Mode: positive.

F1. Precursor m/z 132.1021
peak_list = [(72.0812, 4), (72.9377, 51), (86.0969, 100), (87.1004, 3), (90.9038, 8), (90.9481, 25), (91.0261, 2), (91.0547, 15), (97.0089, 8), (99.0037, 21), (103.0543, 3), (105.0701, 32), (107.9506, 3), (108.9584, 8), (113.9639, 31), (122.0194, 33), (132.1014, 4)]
Composition C6H14NO2+; not identified further. A better scan would help confirm this. Some main peaks are unassigned, so the spectrum may be mixed. RT = 175 s

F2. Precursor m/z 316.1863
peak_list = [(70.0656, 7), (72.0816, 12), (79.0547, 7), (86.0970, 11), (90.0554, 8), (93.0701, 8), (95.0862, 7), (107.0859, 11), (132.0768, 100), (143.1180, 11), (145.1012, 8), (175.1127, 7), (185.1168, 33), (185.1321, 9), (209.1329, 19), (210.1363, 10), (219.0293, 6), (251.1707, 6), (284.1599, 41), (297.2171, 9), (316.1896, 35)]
Best ion formula, uncertain: C14H26N3O5+. The call may need more than this one scan. Confidence 0.63. RT = 176 s.
Peaks: 316.1896: C14H26N3O5+ (precursor); 284.1599: C13H22N3O4+; 210.1363: C11H18N2O2+•; 185.1168: C10H17O3+; 175.1127: C12H15O+; 145.1012: C11H13+; 143.1180: C7H15N2O+; 132.0768: C4H10N3O2+; 107.0859: C8H11+; 95.0862: C7H11+; 93.0701: C7H9+; 90.0554: C3H8NO2+; 86.0970: C5H12N+; 79.0547: C6H7+; 72.0816: C4H10N+; 70.0656: C4H8N+

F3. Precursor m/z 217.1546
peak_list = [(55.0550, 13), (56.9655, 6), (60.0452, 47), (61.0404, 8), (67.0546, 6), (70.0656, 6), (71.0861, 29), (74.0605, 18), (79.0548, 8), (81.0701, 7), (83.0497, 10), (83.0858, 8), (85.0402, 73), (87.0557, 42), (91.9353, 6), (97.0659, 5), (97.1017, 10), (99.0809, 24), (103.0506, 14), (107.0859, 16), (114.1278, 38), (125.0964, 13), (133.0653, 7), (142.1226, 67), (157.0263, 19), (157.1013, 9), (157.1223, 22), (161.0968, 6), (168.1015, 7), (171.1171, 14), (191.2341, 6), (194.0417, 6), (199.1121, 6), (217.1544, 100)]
Ion C10H21N2O3+, likely [M+H]+ of C10H20N2O3; structure open. Confidence 0.87. RT = 178 s.
Peaks: 217.1544: C10H21N2O3+ (precursor); 168.1015: C9H14NO2+; 157.1223: C9H17O2+; 142.1226: C8H16NO+; 125.0964: C8H13O+; 114.1278: C7H16N+; 107.0859: C8H11+; 103.0506: C3H7N2O2+; 99.0809: C6H11O+; 97.1017: C7H13+; 87.0557: C3H7N2O+; 85.0402: C3H5N2O+; 83.0858: C6H11+; 83.0497: C5H7O+; 81.0701: C6H9+; 79.0548: C6H7+; 74.0605: C3H8NO+; 71.0861: C5H11+; 70.0656: C4H8N+; 67.0546: C5H7+; 60.0452: C2H6NO+; 55.0550: C4H7+

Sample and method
Species: Rattus norvegicus
Instrument: Q Exactive
Study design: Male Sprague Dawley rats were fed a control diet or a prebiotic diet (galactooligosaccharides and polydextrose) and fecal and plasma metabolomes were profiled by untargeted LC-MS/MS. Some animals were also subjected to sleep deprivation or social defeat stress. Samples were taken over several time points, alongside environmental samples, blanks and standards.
Sample: latitude and longitude as deposited: 42.06 N, 87.67 W; treatment: prebiotic diet (GOS and polydextrose); extract: methanol-water methanol-water (1:1); strain: Sprague Dawley; time: time point 2; material: feces; method: C18 reverse phase, positive mode, Q Exactive
Title: ONR Primary - Stool and Plasma
